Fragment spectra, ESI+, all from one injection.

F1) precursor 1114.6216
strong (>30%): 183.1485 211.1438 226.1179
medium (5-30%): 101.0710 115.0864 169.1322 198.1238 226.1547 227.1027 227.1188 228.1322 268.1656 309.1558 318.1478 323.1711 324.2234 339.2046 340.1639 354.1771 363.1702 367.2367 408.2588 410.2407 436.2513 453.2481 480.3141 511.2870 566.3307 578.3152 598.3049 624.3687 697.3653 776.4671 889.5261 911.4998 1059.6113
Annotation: Small ions: 115.0864 C5H11N2O+, 101.0710 C4H9N2O+. No confident formula. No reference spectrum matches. Retention time: 5.2 min.

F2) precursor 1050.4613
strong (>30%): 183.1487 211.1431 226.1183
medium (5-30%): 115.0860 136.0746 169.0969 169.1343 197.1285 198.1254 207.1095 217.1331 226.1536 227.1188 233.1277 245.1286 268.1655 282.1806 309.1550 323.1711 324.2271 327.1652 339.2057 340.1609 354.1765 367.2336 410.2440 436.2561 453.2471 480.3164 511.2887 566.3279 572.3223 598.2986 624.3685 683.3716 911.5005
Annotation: Small ions: 115.0860 C5H11N2O+. No confident formula. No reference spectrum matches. Retention time: 5.2 min.

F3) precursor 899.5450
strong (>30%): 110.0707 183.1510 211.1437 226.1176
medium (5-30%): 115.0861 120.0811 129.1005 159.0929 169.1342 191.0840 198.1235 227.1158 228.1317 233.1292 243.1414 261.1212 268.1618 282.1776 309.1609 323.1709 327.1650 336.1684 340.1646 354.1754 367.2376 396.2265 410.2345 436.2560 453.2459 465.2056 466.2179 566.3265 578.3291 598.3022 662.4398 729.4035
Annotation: Small ions: 120.0811 C8H10N+, 115.0861 C5H11N2O+, 110.0707 C5H8N3+. Often a marker: 120.0811 (phenylalanine immonium), 110.0707 (histidine immonium); isomers are possible. No confident formula. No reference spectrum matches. Retention time: 5.3 min.

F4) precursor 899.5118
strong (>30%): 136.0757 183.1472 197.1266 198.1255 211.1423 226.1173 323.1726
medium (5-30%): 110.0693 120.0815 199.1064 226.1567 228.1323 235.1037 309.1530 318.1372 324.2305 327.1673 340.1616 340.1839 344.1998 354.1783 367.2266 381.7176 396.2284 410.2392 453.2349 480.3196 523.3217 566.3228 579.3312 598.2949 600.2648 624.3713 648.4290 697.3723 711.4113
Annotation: Small ions: 136.0757 C8H10NO+. Often a marker: 136.0757 (tyrosine immonium); isomers are possible. No confident formula. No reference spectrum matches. Retention time: 5.4 min.

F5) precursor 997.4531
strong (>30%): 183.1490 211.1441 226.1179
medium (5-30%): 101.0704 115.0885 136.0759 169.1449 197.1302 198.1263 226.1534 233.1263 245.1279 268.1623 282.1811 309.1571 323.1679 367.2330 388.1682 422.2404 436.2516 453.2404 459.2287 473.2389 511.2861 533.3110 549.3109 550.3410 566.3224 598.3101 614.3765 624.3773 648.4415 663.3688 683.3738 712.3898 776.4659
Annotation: Small ions: 136.0759 C8H10NO+, 101.0704 C4H9N2O+. Often a marker: 136.0759 (tyrosine immonium); isomers are possible. No confident formula. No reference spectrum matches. Retention time: 5.4 min.

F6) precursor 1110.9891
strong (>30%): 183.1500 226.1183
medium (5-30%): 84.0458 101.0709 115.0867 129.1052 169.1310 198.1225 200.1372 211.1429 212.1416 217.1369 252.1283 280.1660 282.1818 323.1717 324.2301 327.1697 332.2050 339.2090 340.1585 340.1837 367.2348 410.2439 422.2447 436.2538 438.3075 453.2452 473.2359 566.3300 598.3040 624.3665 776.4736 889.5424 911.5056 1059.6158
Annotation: Small ions: 115.0867 C5H11N2O+, 101.0709 C4H9N2O+. No confident formula. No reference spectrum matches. Retention time: 5.4 min.

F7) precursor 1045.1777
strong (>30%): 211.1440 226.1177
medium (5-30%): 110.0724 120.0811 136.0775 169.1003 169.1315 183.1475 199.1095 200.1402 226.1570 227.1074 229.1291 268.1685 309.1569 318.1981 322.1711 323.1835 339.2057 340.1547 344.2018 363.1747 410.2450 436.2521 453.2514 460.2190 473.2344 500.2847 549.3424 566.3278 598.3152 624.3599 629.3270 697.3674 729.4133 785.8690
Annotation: Small ions: 169.1003 C13H13+, 120.0811 C8H10N+. Often a marker: 120.0811 (phenylalanine immonium); isomers are possible. No confident formula. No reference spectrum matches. Retention time: 5.5 min.

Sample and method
Species: Homo sapiens
Instrument: maXis
Clinical group: healthy
Method: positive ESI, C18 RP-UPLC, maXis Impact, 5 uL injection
Extract: methanol-water (4:1)
Material: breast milk
Keywords: breast milk, GNPS, SEED CMI
